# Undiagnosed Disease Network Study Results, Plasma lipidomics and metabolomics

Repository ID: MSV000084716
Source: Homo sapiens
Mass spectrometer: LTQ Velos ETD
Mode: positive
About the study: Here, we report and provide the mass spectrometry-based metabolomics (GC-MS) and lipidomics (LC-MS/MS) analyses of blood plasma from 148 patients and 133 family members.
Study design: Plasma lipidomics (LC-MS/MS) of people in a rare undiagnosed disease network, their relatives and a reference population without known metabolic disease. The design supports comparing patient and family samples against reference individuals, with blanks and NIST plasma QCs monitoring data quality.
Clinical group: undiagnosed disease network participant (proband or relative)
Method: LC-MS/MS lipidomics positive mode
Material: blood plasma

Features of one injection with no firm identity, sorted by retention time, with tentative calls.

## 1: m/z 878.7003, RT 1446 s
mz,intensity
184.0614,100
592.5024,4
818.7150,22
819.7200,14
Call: Likely formula C52H96NO7P ([M+H]+, ion C52H97NO7P+). This scan alone may not settle the call.
Assigned peaks: 184.0614 C8H10NO4+

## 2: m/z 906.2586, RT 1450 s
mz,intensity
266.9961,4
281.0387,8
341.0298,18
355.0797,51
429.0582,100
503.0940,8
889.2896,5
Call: Reads as siloxane background ion. This scan alone may not settle the call.

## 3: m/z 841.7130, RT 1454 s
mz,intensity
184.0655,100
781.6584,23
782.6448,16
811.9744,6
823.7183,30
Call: Likely formula C49H97N2O6P ([M+H]+, ion C49H98N2O6P+). This scan alone may not settle the call.
Assigned peaks: 781.6584 C46H90N2O5P+; 782.6448 C46H89NO6P+

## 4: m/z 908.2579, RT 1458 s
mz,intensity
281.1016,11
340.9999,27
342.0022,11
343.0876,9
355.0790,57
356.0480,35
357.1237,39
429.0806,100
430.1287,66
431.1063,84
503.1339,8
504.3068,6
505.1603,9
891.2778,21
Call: Reads as siloxane background ion. This scan alone may not settle the call.

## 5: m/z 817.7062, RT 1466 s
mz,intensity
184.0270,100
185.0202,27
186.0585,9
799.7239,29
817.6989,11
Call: Best ion formula, uncertain: C47H96N2O6P+. What was isolated is the M+2 isotope of that ion.

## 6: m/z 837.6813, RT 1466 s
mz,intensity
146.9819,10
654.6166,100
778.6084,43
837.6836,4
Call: Probably SM 42:1;O2, C47H95N2O6P, as [M+Na]+.
Assigned peaks: 146.9819 C2H5NaO4P+; 778.6084 C44H86NNaO6P+; 837.6836 C47H95N2NaO6P+ precursor

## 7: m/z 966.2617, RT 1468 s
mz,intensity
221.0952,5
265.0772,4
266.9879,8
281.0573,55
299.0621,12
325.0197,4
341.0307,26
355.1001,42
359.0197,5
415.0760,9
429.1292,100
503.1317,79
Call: Reads as siloxane background ion. This scan alone may not settle the call.

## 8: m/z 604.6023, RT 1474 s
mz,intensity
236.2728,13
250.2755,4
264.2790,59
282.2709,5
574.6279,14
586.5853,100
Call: Best ion formula, uncertain: C40H78NO2+.
